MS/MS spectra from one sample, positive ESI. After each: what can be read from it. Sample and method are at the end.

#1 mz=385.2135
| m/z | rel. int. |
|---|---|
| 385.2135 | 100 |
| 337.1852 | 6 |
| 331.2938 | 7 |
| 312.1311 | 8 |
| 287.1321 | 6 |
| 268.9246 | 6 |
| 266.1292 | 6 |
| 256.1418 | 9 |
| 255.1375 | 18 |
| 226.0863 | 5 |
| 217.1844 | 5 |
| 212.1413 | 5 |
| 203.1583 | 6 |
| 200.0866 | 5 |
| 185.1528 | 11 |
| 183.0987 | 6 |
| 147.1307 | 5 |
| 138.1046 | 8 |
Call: Not annotated. Retention time: 579 s.

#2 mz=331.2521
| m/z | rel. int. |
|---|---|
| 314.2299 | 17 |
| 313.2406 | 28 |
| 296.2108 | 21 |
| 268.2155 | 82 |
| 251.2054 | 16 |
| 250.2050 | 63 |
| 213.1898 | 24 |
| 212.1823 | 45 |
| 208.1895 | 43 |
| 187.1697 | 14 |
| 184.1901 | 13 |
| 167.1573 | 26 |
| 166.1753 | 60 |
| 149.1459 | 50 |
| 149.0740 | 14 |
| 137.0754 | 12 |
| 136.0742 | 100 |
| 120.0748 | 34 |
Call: Losses from the precursor: H2O to 313.2406. Retention time: 584 s.

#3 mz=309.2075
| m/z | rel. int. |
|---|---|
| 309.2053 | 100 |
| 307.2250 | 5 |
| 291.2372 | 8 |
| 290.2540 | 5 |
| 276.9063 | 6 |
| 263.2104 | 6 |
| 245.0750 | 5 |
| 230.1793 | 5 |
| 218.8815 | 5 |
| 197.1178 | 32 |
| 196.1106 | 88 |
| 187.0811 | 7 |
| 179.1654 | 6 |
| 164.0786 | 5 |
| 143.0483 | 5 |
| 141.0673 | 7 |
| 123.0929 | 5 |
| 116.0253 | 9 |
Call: Ranked ion formulas (unconfirmed): C19H25N4+, score 0.12. Small ions: 123.0929 C7H11N2+. Retention time: 587 s.

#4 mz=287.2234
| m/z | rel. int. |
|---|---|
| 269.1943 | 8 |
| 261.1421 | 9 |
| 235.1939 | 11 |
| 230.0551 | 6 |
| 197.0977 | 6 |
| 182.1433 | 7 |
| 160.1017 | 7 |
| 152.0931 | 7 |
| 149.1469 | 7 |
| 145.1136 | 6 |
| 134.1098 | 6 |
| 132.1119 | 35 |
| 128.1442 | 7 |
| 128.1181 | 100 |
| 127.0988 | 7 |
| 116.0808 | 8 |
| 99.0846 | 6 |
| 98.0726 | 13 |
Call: Small ions: 128.1442 C8H18N+. Retention time: 589 s.

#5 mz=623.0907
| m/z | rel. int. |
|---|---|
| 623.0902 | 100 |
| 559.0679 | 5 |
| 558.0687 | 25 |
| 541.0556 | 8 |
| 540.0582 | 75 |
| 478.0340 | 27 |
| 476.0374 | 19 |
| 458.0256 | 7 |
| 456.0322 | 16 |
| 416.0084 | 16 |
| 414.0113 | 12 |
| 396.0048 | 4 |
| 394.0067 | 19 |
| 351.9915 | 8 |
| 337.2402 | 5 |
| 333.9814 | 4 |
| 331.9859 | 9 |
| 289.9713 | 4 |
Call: Ranked ion formulas (unconfirmed): C26H23O18+, score 0.25. Retention time: 599 s.

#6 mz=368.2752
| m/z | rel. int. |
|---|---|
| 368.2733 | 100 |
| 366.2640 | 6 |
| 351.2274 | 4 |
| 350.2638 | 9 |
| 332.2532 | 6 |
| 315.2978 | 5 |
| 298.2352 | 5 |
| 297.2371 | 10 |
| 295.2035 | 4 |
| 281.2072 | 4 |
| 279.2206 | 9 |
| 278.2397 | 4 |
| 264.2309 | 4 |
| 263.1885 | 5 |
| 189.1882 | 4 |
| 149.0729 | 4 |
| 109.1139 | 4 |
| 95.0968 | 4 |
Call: Losses from the precursor: H2O to 350.2638, 2 H2O to 332.2532. Retention time: 613 s.

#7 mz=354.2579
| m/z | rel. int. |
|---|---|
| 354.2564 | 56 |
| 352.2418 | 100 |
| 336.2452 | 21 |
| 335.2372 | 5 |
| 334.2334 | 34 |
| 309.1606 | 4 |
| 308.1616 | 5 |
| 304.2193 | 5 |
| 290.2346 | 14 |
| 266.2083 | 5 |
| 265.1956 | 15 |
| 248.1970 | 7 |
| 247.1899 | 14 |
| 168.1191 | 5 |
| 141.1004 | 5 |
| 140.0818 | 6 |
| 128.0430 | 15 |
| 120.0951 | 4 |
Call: Ranked ion formulas (unconfirmed): C19H36N3OS+, score 0.16. Losses from the precursor: H2O to 336.2452. Retention time: 653 s.

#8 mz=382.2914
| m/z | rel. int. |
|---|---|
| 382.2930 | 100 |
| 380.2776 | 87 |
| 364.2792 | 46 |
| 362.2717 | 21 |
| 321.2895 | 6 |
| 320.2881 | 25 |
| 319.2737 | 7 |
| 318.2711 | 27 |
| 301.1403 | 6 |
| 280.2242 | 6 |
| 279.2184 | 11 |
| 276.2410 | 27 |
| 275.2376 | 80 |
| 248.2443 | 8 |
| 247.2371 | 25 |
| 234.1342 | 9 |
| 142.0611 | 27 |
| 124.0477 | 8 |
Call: Losses from the precursor: H2O to 364.2792. Retention time: 669 s.

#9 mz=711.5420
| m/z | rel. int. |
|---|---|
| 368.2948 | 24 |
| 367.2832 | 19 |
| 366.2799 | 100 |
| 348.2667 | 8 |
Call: Ranked ion formulas (unconfirmed): C40H76N2O6P+, score 0.09. Retention time: 673 s.

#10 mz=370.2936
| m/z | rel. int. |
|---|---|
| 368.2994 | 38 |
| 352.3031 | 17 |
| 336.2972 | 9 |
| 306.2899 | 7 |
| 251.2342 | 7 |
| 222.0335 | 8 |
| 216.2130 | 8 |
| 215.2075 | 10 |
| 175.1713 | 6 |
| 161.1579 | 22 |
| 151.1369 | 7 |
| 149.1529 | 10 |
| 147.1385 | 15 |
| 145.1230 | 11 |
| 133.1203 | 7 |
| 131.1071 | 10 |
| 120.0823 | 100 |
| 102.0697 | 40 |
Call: Small ions: 147.1385 C8H19O2+. Retention time: 678 s.

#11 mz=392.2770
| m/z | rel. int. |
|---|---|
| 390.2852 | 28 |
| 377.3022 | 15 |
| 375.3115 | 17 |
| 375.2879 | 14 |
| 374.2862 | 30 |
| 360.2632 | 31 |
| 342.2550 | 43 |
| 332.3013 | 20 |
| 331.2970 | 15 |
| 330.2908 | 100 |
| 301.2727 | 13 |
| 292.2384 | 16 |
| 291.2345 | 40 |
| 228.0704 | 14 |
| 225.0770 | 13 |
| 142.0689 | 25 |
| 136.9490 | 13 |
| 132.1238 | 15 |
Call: Ranked ion formulas (unconfirmed): C23H38NO4+, score 0.13. Retention time: 679 s.

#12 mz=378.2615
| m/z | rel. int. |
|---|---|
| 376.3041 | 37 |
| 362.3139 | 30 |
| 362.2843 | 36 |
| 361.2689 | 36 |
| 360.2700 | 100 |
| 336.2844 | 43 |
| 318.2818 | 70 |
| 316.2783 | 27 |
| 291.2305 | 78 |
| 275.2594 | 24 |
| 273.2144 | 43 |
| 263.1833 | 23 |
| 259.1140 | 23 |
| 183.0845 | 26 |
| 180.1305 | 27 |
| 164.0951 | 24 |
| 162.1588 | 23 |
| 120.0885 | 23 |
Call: Small ions: 162.1588 C7H20N3O+. Retention time: 680 s.

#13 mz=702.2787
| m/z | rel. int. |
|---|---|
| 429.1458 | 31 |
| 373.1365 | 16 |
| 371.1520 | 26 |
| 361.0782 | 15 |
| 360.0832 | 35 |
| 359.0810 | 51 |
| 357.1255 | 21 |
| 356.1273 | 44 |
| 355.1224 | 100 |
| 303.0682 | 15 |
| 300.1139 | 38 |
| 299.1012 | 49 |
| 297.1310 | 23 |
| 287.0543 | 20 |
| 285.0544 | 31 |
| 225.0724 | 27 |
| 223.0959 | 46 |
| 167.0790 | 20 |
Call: Ranked ion formulas (unconfirmed): C35H44NO14+, score 0.09. Retention time: 714 s.

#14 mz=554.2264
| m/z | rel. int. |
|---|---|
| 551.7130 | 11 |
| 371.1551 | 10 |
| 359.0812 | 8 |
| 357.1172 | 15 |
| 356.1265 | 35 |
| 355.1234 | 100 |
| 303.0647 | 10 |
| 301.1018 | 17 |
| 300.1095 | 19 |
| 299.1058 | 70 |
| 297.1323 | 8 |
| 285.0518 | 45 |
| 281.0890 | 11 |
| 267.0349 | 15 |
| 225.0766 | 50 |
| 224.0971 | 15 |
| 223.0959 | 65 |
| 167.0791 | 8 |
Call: Ranked ion formulas (unconfirmed): C26H36NO12+, score 0.18. Retention time: 719 s.

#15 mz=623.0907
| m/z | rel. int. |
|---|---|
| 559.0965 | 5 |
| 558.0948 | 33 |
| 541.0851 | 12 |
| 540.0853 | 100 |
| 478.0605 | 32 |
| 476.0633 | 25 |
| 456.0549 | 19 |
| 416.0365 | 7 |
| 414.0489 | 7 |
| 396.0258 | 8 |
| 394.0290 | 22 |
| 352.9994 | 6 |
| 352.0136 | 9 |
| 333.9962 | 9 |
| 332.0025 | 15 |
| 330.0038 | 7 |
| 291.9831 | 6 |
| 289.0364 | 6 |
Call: Ranked ion formulas (unconfirmed): C26H23O18+, score 0.25. Retention time: 758 s.

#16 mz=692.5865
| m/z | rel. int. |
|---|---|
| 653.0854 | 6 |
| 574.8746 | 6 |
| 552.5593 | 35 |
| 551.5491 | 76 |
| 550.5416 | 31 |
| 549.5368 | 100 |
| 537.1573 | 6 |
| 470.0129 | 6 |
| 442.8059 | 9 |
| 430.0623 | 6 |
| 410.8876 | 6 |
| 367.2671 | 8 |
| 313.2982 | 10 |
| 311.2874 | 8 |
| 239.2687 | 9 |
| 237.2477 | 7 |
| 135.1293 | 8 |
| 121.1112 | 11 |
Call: Ranked ion formulas (unconfirmed): C42H78NO6+, score 0.21. Retention time: 864 s.

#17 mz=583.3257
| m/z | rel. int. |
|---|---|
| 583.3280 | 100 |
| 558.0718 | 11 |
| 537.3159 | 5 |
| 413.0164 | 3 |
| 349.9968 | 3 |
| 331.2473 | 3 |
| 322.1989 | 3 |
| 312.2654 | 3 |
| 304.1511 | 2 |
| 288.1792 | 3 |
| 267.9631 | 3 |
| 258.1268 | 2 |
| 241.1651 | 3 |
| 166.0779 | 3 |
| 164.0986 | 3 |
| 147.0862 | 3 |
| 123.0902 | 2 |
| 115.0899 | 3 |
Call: Losses from the precursor: CH2O2 to 537.3159. Retention time: 1152 s.

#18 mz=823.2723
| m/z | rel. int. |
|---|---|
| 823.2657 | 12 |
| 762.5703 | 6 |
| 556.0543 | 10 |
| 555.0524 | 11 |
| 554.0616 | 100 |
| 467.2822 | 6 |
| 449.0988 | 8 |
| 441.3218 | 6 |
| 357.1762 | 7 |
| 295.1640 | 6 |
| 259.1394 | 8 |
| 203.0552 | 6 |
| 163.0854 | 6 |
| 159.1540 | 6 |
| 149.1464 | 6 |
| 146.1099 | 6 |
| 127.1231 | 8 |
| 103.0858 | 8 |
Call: Small ions: 127.1231 C7H15N2+, 103.0858 C4H11N2O+. Retention time: 1182 s.

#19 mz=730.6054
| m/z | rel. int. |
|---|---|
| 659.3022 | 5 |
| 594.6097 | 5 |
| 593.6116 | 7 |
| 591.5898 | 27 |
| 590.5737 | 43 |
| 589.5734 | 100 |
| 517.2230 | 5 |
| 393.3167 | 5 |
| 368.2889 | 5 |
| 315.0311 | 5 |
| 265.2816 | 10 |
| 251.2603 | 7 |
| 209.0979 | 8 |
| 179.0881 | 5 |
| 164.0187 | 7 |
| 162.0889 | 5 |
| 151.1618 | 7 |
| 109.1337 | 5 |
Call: Ranked ion formulas (unconfirmed): C42H85NO6P+, score 0.12. Retention time: 1190 s.

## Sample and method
Study organism: Colostethus panamansis
MS platform: maXis
Study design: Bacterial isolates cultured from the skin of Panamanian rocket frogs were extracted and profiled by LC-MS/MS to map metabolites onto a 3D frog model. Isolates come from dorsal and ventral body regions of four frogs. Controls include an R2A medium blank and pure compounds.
Sample metadata: setting: dorsal skin; extract: ethyl acetate; medium: R2A broth
Study: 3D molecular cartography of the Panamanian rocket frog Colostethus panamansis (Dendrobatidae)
